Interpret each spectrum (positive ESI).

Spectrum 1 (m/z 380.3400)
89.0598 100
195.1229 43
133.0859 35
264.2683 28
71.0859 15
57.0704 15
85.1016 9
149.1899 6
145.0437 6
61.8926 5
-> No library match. No confident formula. Small ions: 133.0859 C6H13O3+, 89.0598 C4H9O2+, 85.1016 C6H13+, 71.0859 C5H11+, 57.0704 C4H9+. Possible markers: 133.0859 (polyethylene glycol unit), 89.0598 (polyethylene glycol unit). Elutes at 352 s.

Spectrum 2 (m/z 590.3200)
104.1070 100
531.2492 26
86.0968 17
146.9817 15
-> Tentatively the lipid LPC 22:6 (C30H50NO7P, [M+Na]+). Elutes at 321 s.
Peak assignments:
- 86.0968 = C5H12N+
- 104.1070 = C5H14NO+
- 146.9817 = C2H5NaO4P+
- 531.2492 = C27H41NaO7P+ loss of C3H9N

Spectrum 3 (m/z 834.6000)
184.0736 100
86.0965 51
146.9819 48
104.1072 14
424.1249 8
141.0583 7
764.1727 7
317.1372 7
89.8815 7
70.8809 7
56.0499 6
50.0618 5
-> Best ion formula, uncertain: C46H86NNaO8P+. Class: Glycerophospholipids. Elutes at 321 s.
Peak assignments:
- 56.0499 = C3H6N+
- 86.0965 = C5H12N+
- 104.1072 = C5H14NO+
- 146.9819 = C2H5NaO4P+

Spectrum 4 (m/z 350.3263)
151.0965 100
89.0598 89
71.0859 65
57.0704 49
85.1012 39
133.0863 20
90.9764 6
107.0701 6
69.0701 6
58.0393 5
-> Tentatively 2-[2-(2-tridecoxyethoxy)ethoxy]ethanol, CCCCCCCCCCCCCOCCOCCOCCO or a related isomer (C19H40O4, [M+NH4]+). Class: Organooxygen compounds. Elutes at 351 s.
Ranked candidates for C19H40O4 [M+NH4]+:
- 2-[2-(2-tridecoxyethoxy)ethoxy]ethanol, CCCCCCCCCCCCCOCCOCCOCCO, p=58%
- 2-[2-[2-(11-methyldodecoxy)ethoxy]ethoxy]ethanol, CC(C)CCCCCCCCCCOCCOCCOCCO, p=7%
- not listed, p=35%
Peak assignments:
- 57.0704 = C4H9+
- 69.0701 = C5H9+
- 71.0859 = C5H11+
- 85.1012 = C6H13+
- 107.0701 = C4H11O3+
- 151.0965 = C6H15O4+

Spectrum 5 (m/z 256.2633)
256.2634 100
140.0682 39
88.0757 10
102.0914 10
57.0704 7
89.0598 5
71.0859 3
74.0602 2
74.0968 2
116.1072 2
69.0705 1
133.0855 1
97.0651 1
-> C16H34NO+; most likely C16H33NO as [M+H]+. No structure assigned. Elutes at 369 s.

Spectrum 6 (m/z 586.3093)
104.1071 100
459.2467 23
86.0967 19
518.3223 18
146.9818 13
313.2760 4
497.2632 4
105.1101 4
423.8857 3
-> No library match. No confident formula. Small ions: 104.1071 C5H14NO+, 86.0967 C5H12N+. Possible markers: 104.1071 (choline), 86.0967 (leucine or isoleucine immonium). Elutes at 330 s.

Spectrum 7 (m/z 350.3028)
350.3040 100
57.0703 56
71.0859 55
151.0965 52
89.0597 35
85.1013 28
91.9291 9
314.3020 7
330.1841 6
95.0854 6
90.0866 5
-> Best ion formula, uncertain: C20H41NNaO2+. Elutes at 349 s.
Ranked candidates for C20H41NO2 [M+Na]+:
- NAE 18:0, CCCCCCCCCCCCCCCCCC(=O)NCCO, p=18%
- not listed, p=82%
Peak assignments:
- 57.0703 = C4H9+
- 71.0859 = C5H11+
- 85.1013 = C6H13+
- 95.0854 = C7H11+
- 350.3040 = C20H41NNaO2+ precursor

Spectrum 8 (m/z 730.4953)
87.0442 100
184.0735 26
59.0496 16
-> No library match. No confident formula. Small ions: 87.0442 C4H7O2+, 59.0496 C3H7O+. Elutes at 347 s.

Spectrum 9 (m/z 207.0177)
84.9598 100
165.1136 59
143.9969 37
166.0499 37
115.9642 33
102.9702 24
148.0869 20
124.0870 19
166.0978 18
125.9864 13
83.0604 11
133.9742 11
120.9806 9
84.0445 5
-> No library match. No confident formula. Small ions: 83.0604 C4H7N2+. Elutes at 354 s.

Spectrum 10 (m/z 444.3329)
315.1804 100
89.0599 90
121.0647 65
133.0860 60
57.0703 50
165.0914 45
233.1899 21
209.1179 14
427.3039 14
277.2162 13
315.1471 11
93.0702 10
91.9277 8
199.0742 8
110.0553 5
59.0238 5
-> Likely CC(C)(C)CC(C)(C)c1ccc(OCCOCCOCCOCCOCCO)cc1 (C24H42O6, [M+NH4]+). Class: Benzene and substituted derivatives. Elutes at 336 s.
Ranked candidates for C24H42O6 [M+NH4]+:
- CC(C)(C)CC(C)(C)c1ccc(OCCOCCOCCOCCOCCO)cc1, p=76%
- not listed, p=24%
Peak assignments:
- 57.0703 = C4H9+ (piece *C(C)(C)C)
- 93.0702 = C7H9+
- 121.0647 = C8H9O+
- 165.0914 = C10H13O2+
- 209.1179 = C12H17O3+
- 233.1899 = C16H25O+ (piece *CCOc1ccc(C(C)(C)CC(C)(C)C)cc1)
- 315.1804 = C16H27O6+ (piece *c1ccc(OCCOCCOCCOCCOCCO)cc1)

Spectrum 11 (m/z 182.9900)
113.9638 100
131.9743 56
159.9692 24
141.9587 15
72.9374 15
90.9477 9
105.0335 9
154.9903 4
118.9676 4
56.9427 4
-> Reads as inorganic or metal-containing ion. Elutes at 338 s.

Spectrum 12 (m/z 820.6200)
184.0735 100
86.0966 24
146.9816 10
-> Likely the lipid PC O-40:6 (C48H86NO7P, [M+H]+). Elutes at 364 s.
Peak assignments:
- 86.0966 = C5H12N+
- 184.0735 = C5H15NO4P+

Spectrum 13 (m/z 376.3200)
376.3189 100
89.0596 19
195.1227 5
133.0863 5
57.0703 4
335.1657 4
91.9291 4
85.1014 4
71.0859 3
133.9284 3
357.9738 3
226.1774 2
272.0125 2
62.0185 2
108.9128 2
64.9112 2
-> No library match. No confident formula. Small ions: 133.0863 C6H13O3+, 89.0596 C4H9O2+, 85.1014 C6H13+, 71.0859 C5H11+, 57.0703 C4H9+. Possible markers: 133.0863 (polyethylene glycol unit), 89.0596 (polyethylene glycol unit). Elutes at 360 s.

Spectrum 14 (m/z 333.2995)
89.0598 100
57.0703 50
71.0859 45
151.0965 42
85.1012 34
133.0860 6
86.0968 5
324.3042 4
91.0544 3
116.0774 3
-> Tentatively 2-[2-(2-tridecoxyethoxy)ethoxy]ethanol, CCCCCCCCCCCCCOCCOCCOCCO or a related isomer (C19H40O4, [M+H]+). Class: Organooxygen compounds. Elutes at 356 s.
Ranked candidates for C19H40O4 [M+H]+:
- 2-[2-(2-tridecoxyethoxy)ethoxy]ethanol, CCCCCCCCCCCCCOCCOCCOCCO, p=64%
- 2-[2-[2-(11-methyldodecoxy)ethoxy]ethoxy]ethanol, CC(C)CCCCCCCCCCOCCOCCOCCO, p=4%
- not listed, p=32%
Peak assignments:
- 57.0703 = C4H9+
- 71.0859 = C5H11+
- 85.1012 = C6H13+
- 151.0965 = C6H15O4+

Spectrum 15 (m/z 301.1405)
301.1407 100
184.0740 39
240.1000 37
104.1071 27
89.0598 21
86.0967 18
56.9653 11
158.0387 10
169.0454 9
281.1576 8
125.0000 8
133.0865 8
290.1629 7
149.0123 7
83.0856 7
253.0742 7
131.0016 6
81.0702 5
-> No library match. No confident formula. Small ions: 133.0865 C6H13O3+, 104.1071 C5H14NO+, 89.0598 C4H9O2+, 86.0967 C5H12N+, 83.0856 C6H11+, 81.0702 C6H9+. Possible markers: 133.0865 (polyethylene glycol unit), 104.1071 (choline), 89.0598 (polyethylene glycol unit). Elutes at 344 s.

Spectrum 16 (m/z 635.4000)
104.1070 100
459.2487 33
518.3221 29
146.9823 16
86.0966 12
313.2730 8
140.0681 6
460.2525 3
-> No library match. No confident formula. Small ions: 104.1070 C5H14NO+, 86.0966 C5H12N+. Possible markers: 104.1070 (choline). Elutes at 326 s.

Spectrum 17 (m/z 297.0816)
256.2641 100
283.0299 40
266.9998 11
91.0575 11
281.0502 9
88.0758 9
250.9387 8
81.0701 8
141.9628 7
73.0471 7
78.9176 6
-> Reads as metal adduct ion. Elutes at 368 s.

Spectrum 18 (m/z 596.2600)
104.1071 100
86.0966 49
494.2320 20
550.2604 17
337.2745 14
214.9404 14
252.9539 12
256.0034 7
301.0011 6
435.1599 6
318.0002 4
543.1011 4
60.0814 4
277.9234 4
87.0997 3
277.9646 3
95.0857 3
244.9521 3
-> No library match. No confident formula. Small ions: 104.1071 C5H14NO+, 86.0966 C5H12N+. Possible markers: 104.1071 (choline), 86.0966 (leucine or isoleucine immonium). Elutes at 322 s.

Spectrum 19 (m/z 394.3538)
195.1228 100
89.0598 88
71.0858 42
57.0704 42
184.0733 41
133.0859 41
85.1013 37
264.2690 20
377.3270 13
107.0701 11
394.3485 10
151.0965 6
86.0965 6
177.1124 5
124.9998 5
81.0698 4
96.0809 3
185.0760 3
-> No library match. No confident formula. Losses from the precursor: NH3 to 377.3270. Small ions: 151.0965 C6H15O4+, 133.0859 C6H13O3+, 107.0701 C4H11O3+, 89.0598 C4H9O2+, 86.0965 C5H12N+, 85.1013 C6H13+, 71.0858 C5H11+, 57.0704 C4H9+. Possible markers: 133.0859 (polyethylene glycol unit), 89.0598 (polyethylene glycol unit). Elutes at 354 s.

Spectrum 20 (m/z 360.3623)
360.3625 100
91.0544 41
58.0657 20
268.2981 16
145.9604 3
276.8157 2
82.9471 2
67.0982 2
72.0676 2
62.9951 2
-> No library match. No confident formula. Small ions: 91.0544 C7H7+, 58.0657 C3H8N+. Possible markers: 91.0544 (benzyl or tropylium). Elutes at 362 s.

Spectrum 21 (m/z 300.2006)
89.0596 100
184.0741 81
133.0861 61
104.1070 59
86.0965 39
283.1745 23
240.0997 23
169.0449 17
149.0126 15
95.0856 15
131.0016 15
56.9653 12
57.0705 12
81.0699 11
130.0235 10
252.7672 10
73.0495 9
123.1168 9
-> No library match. No confident formula. Losses from the precursor: NH3 to 283.1745. Small ions: 123.1168 C9H15+, 104.1070 C5H14NO+, 95.0856 C7H11+, 89.0596 C4H9O2+, 86.0965 C5H12N+, 81.0699 C6H9+, 57.0705 C4H9+. Possible markers: 104.1070 (choline), 89.0596 (polyethylene glycol unit). Elutes at 339 s.

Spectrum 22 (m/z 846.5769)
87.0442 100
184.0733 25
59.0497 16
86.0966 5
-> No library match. No confident formula. Small ions: 87.0442 C4H7O2+, 59.0497 C3H7O+. Elutes at 367 s.

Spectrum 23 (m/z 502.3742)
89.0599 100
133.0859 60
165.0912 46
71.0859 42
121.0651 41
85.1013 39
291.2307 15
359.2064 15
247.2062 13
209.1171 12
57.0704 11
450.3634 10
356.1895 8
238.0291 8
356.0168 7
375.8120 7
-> Tentatively CCCCCCCCCc1ccc(OCCOCCOCCOCCOCCOCCO)cc1 or a related isomer (C27H48O7, [M+NH4]+). Class: Phenol ethers. Elutes at 353 s.
Ranked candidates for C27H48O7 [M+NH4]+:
- CCCCCCCCCc1ccc(OCCOCCOCCOCCOCCOCCO)cc1, p=41%
- CCCCCCC(C)(C)c1ccc(OCCOCCOCCOCCOCCOCCO)cc1, p=15%
- CCCCCCCCCc1ccccc1OCCOCCOCCOCCOCCOCCO, p=5%
- not listed, p=39%
Peak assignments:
- 57.0704 = C4H9+
- 71.0859 = C5H11+
- 85.1013 = C6H13+
- 121.0651 = C8H9O+
- 165.0912 = C10H13O2+
- 209.1171 = C12H17O3+
- 247.2062 = C17H27O+
- 359.2064 = C18H31O7+

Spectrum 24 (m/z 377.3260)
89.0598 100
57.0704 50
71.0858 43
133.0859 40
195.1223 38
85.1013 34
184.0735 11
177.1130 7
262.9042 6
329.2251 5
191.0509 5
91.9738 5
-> Tentatively 2-[2-[2-(2-tridecoxyethoxy)ethoxy]ethoxy]ethanol, CCCCCCCCCCCCCOCCOCCOCCOCCO or a related isomer (C21H44O5, [M+H]+). Class: Organooxygen compounds. Elutes at 356 s.
Ranked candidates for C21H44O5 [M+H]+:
- 2-[2-[2-(2-tridecoxyethoxy)ethoxy]ethoxy]ethanol, CCCCCCCCCCCCCOCCOCCOCCOCCO, p=58%
- not listed, p=42%
Peak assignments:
- 57.0704 = C4H9+
- 71.0858 = C5H11+
- 85.1013 = C6H13+
- 195.1223 = C8H19O5+

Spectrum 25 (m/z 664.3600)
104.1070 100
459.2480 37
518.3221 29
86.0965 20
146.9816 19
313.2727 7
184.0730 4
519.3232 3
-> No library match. No confident formula. Small ions: 104.1070 C5H14NO+, 86.0965 C5H12N+. Possible markers: 104.1070 (choline). Elutes at 327 s.

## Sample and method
Sample origin: Homo sapiens
Acquired on: Q Exactive
Preparation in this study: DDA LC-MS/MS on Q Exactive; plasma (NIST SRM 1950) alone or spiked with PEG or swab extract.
Treatment: spiked with polyethylene glycol
Method: DDA, Q Exactive
Material: plasma (NIST SRM 1950)
Data set: KendrickMassFilter EvaluationDataset PUBLIC
